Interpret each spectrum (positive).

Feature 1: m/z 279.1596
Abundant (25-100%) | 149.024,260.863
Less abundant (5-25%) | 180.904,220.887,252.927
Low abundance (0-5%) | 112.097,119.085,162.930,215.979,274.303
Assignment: C16H23O4+; most likely C16H22O4 as [M+H]+. No structure assigned. Class: Benzene and substituted derivatives. Estimated probability 0.85. tR 2.9 min.
Peaks:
149.024 C8H5O3+
Ranked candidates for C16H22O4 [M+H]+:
Dibutyl phthalate, CCCCOC(=O)c1ccccc1C(=O)OCCCC 0.30
MEHP, CCCCC(CC)COC(=O)c1ccccc1C(=O)O 0.11
Diisobutyl phthalate, CC(C)COC(=O)c1ccccc1C(=O)OCC(C)C 0.10
Octyl hydrogen phthalate, CCCCCCCCOC(=O)c1ccccc1C(=O)O 0.06
something else 0.43

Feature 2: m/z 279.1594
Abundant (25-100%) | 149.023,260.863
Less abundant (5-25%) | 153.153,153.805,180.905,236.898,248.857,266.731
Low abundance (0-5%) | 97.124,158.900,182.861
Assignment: Best ion formula, uncertain: C16H23O4+. Class: Benzene and substituted derivatives. A better scan would help confirm this. Estimated probability 0.90. tR 2.0 min.
Peaks:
149.023 C8H5O3+
Ranked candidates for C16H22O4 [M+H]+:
Dibutyl phthalate, CCCCOC(=O)c1ccccc1C(=O)OCCCC 0.22
Diisobutyl phthalate, CC(C)COC(=O)c1ccccc1C(=O)OCC(C)C 0.05
Octyl hydrogen phthalate, CCCCCCCCOC(=O)c1ccccc1C(=O)O 0.05
something else 0.68

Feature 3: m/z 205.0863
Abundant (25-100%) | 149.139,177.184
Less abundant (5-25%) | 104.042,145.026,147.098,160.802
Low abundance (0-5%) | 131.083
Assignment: Likely inorganic or metal-containing ion. A better scan would help confirm this. Estimated probability 0.70. tR 2.6 min.

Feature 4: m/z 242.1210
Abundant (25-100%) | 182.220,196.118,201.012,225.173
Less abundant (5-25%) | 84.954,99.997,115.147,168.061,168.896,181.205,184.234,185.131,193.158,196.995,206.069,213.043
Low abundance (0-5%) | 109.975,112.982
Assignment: Best ion formula, uncertain: C12H20NO2S+. A better scan would help confirm this. Some main peaks are unassigned, so the spectrum may be mixed. tR 1.8 min.

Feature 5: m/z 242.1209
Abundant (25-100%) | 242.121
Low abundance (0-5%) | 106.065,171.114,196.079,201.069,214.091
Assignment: Best ion formula, uncertain: C12H20NO2S+. This spectrum alone may not be enough to confirm it. Estimated probability 0.56. tR 2.4 min.
Peaks:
242.121 C12H20NO2S+ (precursor)
214.091 C10H16NO2S+ loss of C2H4
196.079 C10H14NOS+ loss of C2H6O
106.065 C7H8N+

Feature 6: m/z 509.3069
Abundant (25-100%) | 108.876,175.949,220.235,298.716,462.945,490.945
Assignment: Best ion formula, uncertain: C23H45N2O10+. Another ion of the same compound would help confirm this. tR 2.1 min.

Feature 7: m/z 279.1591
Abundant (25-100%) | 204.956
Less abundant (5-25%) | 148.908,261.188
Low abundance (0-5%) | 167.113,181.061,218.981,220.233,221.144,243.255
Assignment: The ion is C16H23O4+. A better scan would help confirm this. Some main peaks are unassigned, so the spectrum may be mixed. tR 1.8 min.

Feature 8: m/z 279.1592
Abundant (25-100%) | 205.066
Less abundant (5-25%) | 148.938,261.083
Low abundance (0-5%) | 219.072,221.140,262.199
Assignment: Best ion formula, uncertain: C16H23O4+. A better scan would help confirm this. Some main peaks are unassigned, so the spectrum may be mixed. tR 1.2 min.

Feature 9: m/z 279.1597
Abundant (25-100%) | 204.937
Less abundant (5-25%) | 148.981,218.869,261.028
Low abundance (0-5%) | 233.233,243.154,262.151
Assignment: Best ion formula, uncertain: C16H23O4+. A better scan would help confirm this. Some main peaks are unassigned, so the spectrum may be mixed. tR 1.6 min.

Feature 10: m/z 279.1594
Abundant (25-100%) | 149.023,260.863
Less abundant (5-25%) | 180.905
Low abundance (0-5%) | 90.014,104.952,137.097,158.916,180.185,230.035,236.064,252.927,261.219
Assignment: C16H23O4+; most likely C16H22O4 as [M+H]+. No structure assigned. Class: Benzene and substituted derivatives. Estimated probability 0.86. tR 3.3 min.
Peaks:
149.023 C8H5O3+
137.097 C9H13O+
Ranked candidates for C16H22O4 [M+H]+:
Dibutyl phthalate, CCCCOC(=O)c1ccccc1C(=O)OCCCC 0.30
MEHP, CCCCC(CC)COC(=O)c1ccccc1C(=O)O 0.11
Diisobutyl phthalate, CC(C)COC(=O)c1ccccc1C(=O)OCC(C)C 0.10
Octyl hydrogen phthalate, CCCCCCCCOC(=O)c1ccccc1C(=O)O 0.06
something else 0.43

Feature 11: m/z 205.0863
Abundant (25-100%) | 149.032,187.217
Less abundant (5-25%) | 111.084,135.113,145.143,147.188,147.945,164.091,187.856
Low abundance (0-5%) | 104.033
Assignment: Best ion formula, uncertain: C12H13O3+. A better scan would help confirm this. Some main peaks are unassigned, so the spectrum may be mixed. tR 3.3 min.

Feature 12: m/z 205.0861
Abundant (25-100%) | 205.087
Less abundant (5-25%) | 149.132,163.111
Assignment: Best ion formula, uncertain: C12H13O3+. A better scan would help confirm this. tR 2.4 min.

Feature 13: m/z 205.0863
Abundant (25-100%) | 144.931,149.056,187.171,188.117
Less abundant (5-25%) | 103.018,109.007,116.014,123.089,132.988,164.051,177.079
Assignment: Best ion formula, uncertain: C12H13O3+. A better scan would help confirm this. Some main peaks are unassigned, so the spectrum may be mixed. tR 3.0 min.

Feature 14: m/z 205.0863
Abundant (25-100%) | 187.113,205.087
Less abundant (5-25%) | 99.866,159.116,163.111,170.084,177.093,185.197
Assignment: Best ion formula, uncertain: C12H13O3+. A better scan would help confirm this. tR 3.2 min.

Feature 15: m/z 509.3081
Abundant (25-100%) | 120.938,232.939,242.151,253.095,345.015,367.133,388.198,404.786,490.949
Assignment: Best ion formula, uncertain: C24H41N6O6+. Another ion of the same compound would help confirm this. tR 1.5 min.

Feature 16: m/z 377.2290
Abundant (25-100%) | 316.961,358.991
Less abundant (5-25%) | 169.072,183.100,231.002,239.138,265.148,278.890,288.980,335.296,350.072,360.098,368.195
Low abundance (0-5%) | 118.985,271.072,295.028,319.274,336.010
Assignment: Best ion formula, uncertain: C22H33O5+. A better scan would help confirm this. Some main peaks are unassigned, so the spectrum may be mixed. tR 1.9 min.

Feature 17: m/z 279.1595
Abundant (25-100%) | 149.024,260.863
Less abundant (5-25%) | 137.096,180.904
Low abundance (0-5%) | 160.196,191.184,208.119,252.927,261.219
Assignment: C16H23O4+; most likely C16H22O4 as [M+H]+. No structure assigned. Class: Benzene and substituted derivatives. Estimated probability 0.86. tR 3.1 min.
Peaks:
149.024 C8H5O3+
137.096 C9H13O+
Ranked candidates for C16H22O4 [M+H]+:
Dibutyl phthalate, CCCCOC(=O)c1ccccc1C(=O)OCCCC 0.30
MEHP, CCCCC(CC)COC(=O)c1ccccc1C(=O)O 0.11
Diisobutyl phthalate, CC(C)COC(=O)c1ccccc1C(=O)OCC(C)C 0.10
Octyl hydrogen phthalate, CCCCCCCCOC(=O)c1ccccc1C(=O)O 0.06
something else 0.43

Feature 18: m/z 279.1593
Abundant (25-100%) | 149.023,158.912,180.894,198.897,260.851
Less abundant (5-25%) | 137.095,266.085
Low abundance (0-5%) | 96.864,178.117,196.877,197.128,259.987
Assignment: The ion is C16H23O4+. A better scan would help confirm this. tR 2.3 min.

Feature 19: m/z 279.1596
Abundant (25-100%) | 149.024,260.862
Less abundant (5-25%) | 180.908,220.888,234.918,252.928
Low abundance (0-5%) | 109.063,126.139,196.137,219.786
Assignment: C16H23O4+; most likely C16H22O4 as [M+H]+. No structure assigned. A better scan would help confirm this. Estimated probability 0.70. tR 2.7 min.
Peaks:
149.024 C8H5O3+
Ranked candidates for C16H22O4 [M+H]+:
Dibutyl phthalate, CCCCOC(=O)c1ccccc1C(=O)OCCCC 0.21
Diisobutyl phthalate, CC(C)COC(=O)c1ccccc1C(=O)OCC(C)C 0.05
Octyl hydrogen phthalate, CCCCCCCCOC(=O)c1ccccc1C(=O)O 0.05
something else 0.69

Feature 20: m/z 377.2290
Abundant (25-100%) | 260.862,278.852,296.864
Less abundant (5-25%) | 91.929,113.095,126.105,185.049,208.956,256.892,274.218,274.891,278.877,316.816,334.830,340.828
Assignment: Best ion formula, uncertain: C22H33O5+. A better scan would help confirm this. Some main peaks are unassigned, so the spectrum may be mixed. tR 1.9 min.

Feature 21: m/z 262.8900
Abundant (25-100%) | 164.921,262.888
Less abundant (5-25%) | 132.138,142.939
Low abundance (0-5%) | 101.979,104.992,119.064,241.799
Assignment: Likely inorganic or metal-containing ion. Estimated probability 0.80. tR 2.3 min.

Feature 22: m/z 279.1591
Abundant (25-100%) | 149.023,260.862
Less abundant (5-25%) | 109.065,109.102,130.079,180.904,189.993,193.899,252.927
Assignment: C16H23O4+; most likely C16H22O4 as [M+H]+. No structure assigned. Class: Benzene and substituted derivatives. Estimated probability 0.85. tR 1.8 min.
Peaks:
149.023 C8H5O3+
109.102 C8H13+
109.065 C7H9O+
Ranked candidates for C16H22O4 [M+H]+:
Dibutyl phthalate, CCCCOC(=O)c1ccccc1C(=O)OCCCC 0.30
MEHP, CCCCC(CC)COC(=O)c1ccccc1C(=O)O 0.11
Diisobutyl phthalate, CC(C)COC(=O)c1ccccc1C(=O)OCC(C)C 0.10
Octyl hydrogen phthalate, CCCCCCCCOC(=O)c1ccccc1C(=O)O 0.06
something else 0.43

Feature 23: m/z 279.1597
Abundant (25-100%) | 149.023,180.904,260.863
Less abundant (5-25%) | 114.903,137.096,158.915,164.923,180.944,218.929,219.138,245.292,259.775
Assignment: C16H23O4+; most likely C16H22O4 as [M+H]+. No structure assigned. Class: Benzene and substituted derivatives. Estimated probability 0.84. tR 1.6 min.
Peaks:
219.138 C14H19O2+ loss of C2H4O2
149.023 C8H5O3+
137.096 C9H13O+
Ranked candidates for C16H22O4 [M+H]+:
Dibutyl phthalate, CCCCOC(=O)c1ccccc1C(=O)OCCCC 0.30
MEHP, CCCCC(CC)COC(=O)c1ccccc1C(=O)O 0.11
Diisobutyl phthalate, CC(C)COC(=O)c1ccccc1C(=O)OCC(C)C 0.10
Octyl hydrogen phthalate, CCCCCCCCOC(=O)c1ccccc1C(=O)O 0.06
something else 0.43

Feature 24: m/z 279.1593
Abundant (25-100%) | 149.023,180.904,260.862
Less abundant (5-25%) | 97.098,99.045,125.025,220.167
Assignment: The ion is C16H23O4+. A better scan would help confirm this. tR 1.4 min.

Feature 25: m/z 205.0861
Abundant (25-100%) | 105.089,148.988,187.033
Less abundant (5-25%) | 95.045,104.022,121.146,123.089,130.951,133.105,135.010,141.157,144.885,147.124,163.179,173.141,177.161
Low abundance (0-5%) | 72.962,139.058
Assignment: Best ion formula, uncertain: C12H13O3+. May be an in-source fragment. Some main peaks are unassigned, so the spectrum may be mixed. tR 2.4 min.

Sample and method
Acquired on: LTQ Velos ETD
Run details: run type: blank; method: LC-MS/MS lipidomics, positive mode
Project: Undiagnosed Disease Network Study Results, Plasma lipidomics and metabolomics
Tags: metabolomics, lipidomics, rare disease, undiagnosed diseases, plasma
